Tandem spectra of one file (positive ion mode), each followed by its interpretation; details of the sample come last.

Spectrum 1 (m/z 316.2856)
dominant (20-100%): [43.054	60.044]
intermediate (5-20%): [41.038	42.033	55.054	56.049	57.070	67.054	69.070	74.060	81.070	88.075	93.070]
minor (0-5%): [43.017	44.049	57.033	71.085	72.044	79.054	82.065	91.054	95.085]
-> Likely formula C18H37NO3 ([M+H]+, ion C18H38NO3+). tR 1.7 min.
Annotated peaks: m/z 41.038 C3H5+; m/z 42.033 C2H4N+; m/z 43.054 C3H7+; m/z 55.054 C4H7+; m/z 56.049 C3H6N+; m/z 57.070 C4H9+; m/z 60.044 C2H6NO+; m/z 67.054 C5H7+; m/z 69.070 C5H9+; m/z 74.060 C3H8NO+; m/z 81.070 C6H9+; m/z 88.075 C4H10NO+; m/z 93.070 C7H9+; m/z 95.085 C7H11+

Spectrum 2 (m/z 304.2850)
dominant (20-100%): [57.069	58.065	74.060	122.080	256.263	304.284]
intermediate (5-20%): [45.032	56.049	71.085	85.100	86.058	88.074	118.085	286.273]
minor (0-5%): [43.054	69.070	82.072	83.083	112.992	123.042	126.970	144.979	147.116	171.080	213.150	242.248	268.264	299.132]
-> [M+H]+ of C17H37NO3; a weak lead is N,N-bis(2-hydroxyethyl)tridecan-1-amine oxide, CCCCCCCCCCCCC[N+]([O-])(CCO)CCO or something close to it. Likely class: Organonitrogen compounds. tR 1.7 min.
Annotated peaks: m/z 45.032 C2H5O+; m/z 56.049 C3H6N+; m/z 57.069 C4H9+; m/z 58.065 C3H8N+; m/z 71.085 C5H11+; m/z 74.060 C3H8NO+; m/z 85.100 C6H13+; m/z 88.074 C4H10NO+; m/z 118.085 C5H12NO2+; m/z 122.080 C4H12NO3+; m/z 256.263 C16H34NO+; m/z 286.273 C17H36NO2+; m/z 304.284 C17H38NO3+ (precursor)
Ranked candidates for C17H37NO3 [M+H]+: N,N-bis(2-hydroxyethyl)tridecan-1-amine oxide, CCCCCCCCCCCCC[N+]([O-])(CCO)CCO 0.54; other 0.46

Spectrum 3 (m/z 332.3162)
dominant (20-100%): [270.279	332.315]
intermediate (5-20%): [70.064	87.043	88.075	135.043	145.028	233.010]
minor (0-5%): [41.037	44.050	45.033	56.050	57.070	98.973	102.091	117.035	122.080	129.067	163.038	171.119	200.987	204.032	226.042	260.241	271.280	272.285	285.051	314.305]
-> Best ion formula, uncertain: C19H42NO3+. tR 1.7 min.
Annotated peaks: m/z 44.050 C2H6N+; m/z 45.033 C2H5O+; m/z 56.050 C3H6N+; m/z 57.070 C4H9+; m/z 70.064 C4H8N+; m/z 87.043 C4H7O2+; m/z 88.075 C4H10NO+; m/z 102.091 C5H12NO+; m/z 122.080 C4H12NO3+; m/z 270.279 C17H36NO+; m/z 314.305 C19H40NO2+; m/z 332.315 C19H42NO3+ (precursor)

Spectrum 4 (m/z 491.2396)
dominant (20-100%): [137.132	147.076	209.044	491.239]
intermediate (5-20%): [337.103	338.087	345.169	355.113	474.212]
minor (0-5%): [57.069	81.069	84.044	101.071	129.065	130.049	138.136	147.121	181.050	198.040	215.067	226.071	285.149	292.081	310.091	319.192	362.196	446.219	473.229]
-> Best ion formula, uncertain: C25H35N2O8+. Likely class: Carboxylic acids and derivatives. tR 1.7 min.
Annotated peaks: m/z 81.069 C6H9+; m/z 129.065 C5H9N2O2+; m/z 130.049 C5H8NO3+; m/z 137.132 C10H17+; m/z 147.076 C5H11N2O3+; m/z 209.044 C10H9O5+; m/z 226.071 C10H12NO5+; m/z 292.081 C14H14NO6+; m/z 310.091 C14H16NO7+; m/z 337.103 C15H17N2O7+; m/z 338.087 C15H16NO8+; m/z 345.169 C20H25O5+; m/z 355.113 C15H19N2O8+; m/z 362.196 C20H28NO5+; m/z 446.219 C24H32NO7+; m/z 473.229 C25H33N2O7+; m/z 474.212 C25H32NO8+; m/z 491.239 C25H35N2O8+ (precursor)

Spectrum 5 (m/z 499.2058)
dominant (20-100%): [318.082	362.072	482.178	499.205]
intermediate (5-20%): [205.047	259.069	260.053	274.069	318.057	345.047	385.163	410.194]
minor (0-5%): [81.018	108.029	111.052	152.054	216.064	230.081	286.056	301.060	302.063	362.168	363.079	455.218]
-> Likely formula C24H32N2O8 ([M+Na]+, ion C24H32N2NaO8+). This ion alone may not settle the call. tR 1.8 min.
Annotated peaks: m/z 108.029 C2H6NO4+; m/z 205.047 C9H10NaO4+; m/z 318.057 C13H13NNaO7+; m/z 482.178 C24H29NNaO8+; m/z 499.205 C24H32N2NaO8+ (precursor)

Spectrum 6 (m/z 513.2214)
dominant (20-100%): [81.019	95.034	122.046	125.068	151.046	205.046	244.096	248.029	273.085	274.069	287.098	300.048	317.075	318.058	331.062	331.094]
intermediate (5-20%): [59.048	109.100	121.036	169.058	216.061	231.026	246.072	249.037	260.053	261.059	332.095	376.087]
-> Best ion formula, uncertain: C25H34N2NaO8+. This ion alone may not settle the call. tR 1.8 min.
Annotated peaks: m/z 59.048 C3H7O+; m/z 81.019 CH5O4+; m/z 95.034 C2H7O4+; m/z 109.100 C8H13+; m/z 121.036 C4H6N2NaO+; m/z 125.068 C4H10N2NaO+; m/z 151.046 C5H8N2NaO2+; m/z 169.058 C5H10N2NaO3+; m/z 244.096 C14H14NO3+; m/z 246.072 C11H13NNaO4+; m/z 248.029 C10H9NaO6+•; m/z 287.098 C13H16N2NaO4+; m/z 332.095 C14H17N2NaO6+•

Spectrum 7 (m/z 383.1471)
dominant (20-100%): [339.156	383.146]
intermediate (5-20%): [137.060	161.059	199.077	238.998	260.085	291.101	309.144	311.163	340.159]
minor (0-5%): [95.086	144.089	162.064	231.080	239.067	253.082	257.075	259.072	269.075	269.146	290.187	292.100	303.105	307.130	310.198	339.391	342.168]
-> Best ion formula, uncertain: C20H24NaO6+. A better scan would help confirm this. tR 1.8 min.
Annotated peaks: m/z 137.060 C8H9O2+; m/z 161.059 C10H9O2+; m/z 291.101 C19H15O3+; m/z 309.144 C18H22NaO3+; m/z 339.156 C19H24NaO4+; m/z 383.146 C20H24NaO6+ (precursor)

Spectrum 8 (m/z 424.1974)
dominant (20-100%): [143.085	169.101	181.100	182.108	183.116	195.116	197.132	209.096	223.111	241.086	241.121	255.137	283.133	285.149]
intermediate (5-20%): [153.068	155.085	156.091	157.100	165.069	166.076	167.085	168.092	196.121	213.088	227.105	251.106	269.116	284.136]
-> Likely calcium adduct ion: CaC17H36O9+. tR 1.8 min.

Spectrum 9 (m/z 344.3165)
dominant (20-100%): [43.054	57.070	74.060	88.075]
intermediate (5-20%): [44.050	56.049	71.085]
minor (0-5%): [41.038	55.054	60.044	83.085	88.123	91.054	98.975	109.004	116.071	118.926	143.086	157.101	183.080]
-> Likely formula C20H41NO3 ([M+H]+, ion C20H42NO3+). tR 1.9 min.
Annotated peaks: m/z 43.054 C3H7+; m/z 44.050 C2H6N+; m/z 56.049 C3H6N+; m/z 57.070 C4H9+; m/z 71.085 C5H11+; m/z 74.060 C3H8NO+; m/z 88.075 C4H10NO+

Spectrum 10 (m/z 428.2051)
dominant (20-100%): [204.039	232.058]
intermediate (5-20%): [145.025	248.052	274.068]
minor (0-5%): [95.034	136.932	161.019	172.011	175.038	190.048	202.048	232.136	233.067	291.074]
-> Best ion formula, uncertain: C22H31NNaO6+. This ion alone may not settle the call. tR 1.9 min.
Annotated peaks: m/z 145.025 C7H6NaO2+; m/z 175.038 C10H7O3+; m/z 202.048 C9H9NNaO3+; m/z 204.039 C9H9NaO4+•; m/z 232.058 C10H11NNaO4+; m/z 248.052 C10H11NNaO5+; m/z 274.068 C12H13NNaO5+

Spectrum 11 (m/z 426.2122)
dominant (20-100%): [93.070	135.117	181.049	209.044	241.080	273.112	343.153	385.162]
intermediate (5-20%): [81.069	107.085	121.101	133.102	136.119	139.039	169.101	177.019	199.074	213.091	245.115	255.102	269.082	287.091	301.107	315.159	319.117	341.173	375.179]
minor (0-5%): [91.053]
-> Best ion formula, uncertain: C21H32NO8+. tR 1.9 min.
Annotated peaks: m/z 81.069 C6H9+; m/z 91.053 C7H7+; m/z 93.070 C7H9+; m/z 107.085 C8H11+; m/z 121.101 C9H13+; m/z 133.102 C10H13+; m/z 135.117 C10H15+; m/z 139.039 C7H7O3+; m/z 169.101 C13H13+; m/z 177.019 C9H5O4+; m/z 181.049 C9H9O4+; m/z 199.074 C13H11O2+; m/z 209.044 C10H9O5+; m/z 213.091 C14H13O2+; m/z 245.115 C15H17O3+; m/z 315.159 C19H23O4+; m/z 343.153 C20H23O5+

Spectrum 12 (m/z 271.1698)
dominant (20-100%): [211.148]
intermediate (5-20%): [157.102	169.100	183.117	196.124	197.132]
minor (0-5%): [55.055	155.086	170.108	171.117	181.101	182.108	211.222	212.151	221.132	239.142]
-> Best ion formula, uncertain: C18H23O2+. tR 1.9 min.
Annotated peaks: m/z 157.102 C12H13+; m/z 169.100 C13H13+; m/z 183.117 C14H15+; m/z 196.124 C15H16+•; m/z 197.132 C15H17+; m/z 211.148 C16H19+

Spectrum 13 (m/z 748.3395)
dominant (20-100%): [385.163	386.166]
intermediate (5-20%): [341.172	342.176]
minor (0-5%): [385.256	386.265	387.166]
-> Tentative formulas, best first: C34H54NO17+ (97% of fragment height). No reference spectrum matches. tR 1.9 min.

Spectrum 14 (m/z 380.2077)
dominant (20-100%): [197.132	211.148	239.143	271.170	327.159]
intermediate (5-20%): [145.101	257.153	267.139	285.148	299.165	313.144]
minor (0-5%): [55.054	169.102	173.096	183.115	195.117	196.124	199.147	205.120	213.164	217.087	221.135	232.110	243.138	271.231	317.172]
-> Likely formula C20H26O6 ([M+NH4]+, ion C20H30NO6+). tR 2.0 min.
Annotated peaks: m/z 145.101 C11H13+; m/z 197.132 C15H17+; m/z 205.120 C13H17O2+; m/z 211.148 C16H19+; m/z 232.110 C17H14N+; m/z 239.143 C17H19O+; m/z 257.153 C17H21O2+; m/z 267.139 C18H19O2+; m/z 271.170 C18H23O2+; m/z 285.148 C18H21O3+; m/z 299.165 C19H23O3+; m/z 313.144 C19H21O4+; m/z 317.172 C19H25O4+; m/z 327.159 C20H23O4+

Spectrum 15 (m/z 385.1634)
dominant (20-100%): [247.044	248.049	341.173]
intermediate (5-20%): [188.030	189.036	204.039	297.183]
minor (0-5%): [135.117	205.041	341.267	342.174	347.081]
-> Best ion formula, uncertain: C20H26NaO6+. A better scan would help confirm this. tR 2.0 min.
Annotated peaks: m/z 189.036 C5H10NaO6+; m/z 204.039 C9H9NaO4+•; m/z 341.173 C19H26NaO4+

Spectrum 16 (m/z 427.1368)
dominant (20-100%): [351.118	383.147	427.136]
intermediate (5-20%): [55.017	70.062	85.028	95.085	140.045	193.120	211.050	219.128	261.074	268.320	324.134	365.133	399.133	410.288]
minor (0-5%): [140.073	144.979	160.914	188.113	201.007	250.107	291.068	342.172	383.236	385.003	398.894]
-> Best ion formula, uncertain: C21H24NaO8+. tR 2.0 min.
Annotated peaks: m/z 55.017 C3H3O+; m/z 85.028 C4H5O2+; m/z 95.085 C7H11+; m/z 140.045 C7H8O3+•; m/z 193.120 C10H18NaO2+; m/z 351.118 C19H20NaO5+; m/z 365.133 C20H22NaO5+; m/z 383.147 C20H24NaO6+; m/z 427.136 C21H24NaO8+ (precursor)

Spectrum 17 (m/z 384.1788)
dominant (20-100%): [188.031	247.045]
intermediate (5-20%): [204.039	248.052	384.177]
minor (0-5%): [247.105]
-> Likely formula C20H27NO5 ([M+Na]+, ion C20H27NNaO5+). tR 2.0 min.
Annotated peaks: m/z 188.031 C8H7NNaO3+; m/z 204.039 C9H9NaO4+•; m/z 248.052 C10H11NNaO5+; m/z 384.177 C20H27NNaO5+ (precursor)

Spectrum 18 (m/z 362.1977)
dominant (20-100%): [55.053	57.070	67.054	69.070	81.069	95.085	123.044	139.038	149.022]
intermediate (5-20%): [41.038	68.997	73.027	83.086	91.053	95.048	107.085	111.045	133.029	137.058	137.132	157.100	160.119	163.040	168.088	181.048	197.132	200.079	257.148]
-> Best ion formula, uncertain: C20H28NO5+. A better scan would help confirm this. tR 2.0 min.
Annotated peaks: m/z 41.038 C3H5+; m/z 55.053 C4H7+; m/z 57.070 C4H9+; m/z 67.054 C5H7+; m/z 68.997 C3HO2+; m/z 69.070 C5H9+; m/z 73.027 C3H5O2+; m/z 81.069 C6H9+; m/z 83.086 C6H11+; m/z 91.053 C7H7+; m/z 95.048 C6H7O+; m/z 95.085 C7H11+; m/z 107.085 C8H11+; m/z 111.045 C6H7O2+; m/z 123.044 C7H7O2+; m/z 133.029 C8H5O2+; m/z 137.058 C8H9O2+; m/z 137.132 C10H17+; m/z 139.038 C7H7O3+; m/z 149.022 C8H5O3+; m/z 163.040 C9H7O3+; m/z 181.048 C9H9O4+; m/z 197.132 C15H17+

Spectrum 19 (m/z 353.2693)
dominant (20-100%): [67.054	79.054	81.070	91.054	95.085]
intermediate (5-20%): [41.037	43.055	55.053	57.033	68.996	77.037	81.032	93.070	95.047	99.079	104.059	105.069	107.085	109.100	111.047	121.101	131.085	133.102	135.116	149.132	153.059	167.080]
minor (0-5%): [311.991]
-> Probably MG 18:3, C21H36O4, as [M+H]+. tR 2.0 min.
Annotated peaks: m/z 43.055 C3H7+; m/z 57.033 C3H5O+; m/z 67.054 C5H7+; m/z 68.996 C3HO2+; m/z 79.054 C6H7+; m/z 81.032 C5H5O+; m/z 81.070 C6H9+; m/z 91.054 C7H7+; m/z 93.070 C7H9+; m/z 95.085 C7H11+; m/z 105.069 C8H9+; m/z 107.085 C8H11+; m/z 109.100 C8H13+; m/z 121.101 C9H13+; m/z 131.085 C10H11+; m/z 133.102 C10H13+; m/z 135.116 C10H15+; m/z 149.132 C11H17+

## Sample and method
Species: Thapsia garganica
Preparation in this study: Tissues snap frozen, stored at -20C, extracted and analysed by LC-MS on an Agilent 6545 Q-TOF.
Title: Thapsia Chemical Defense
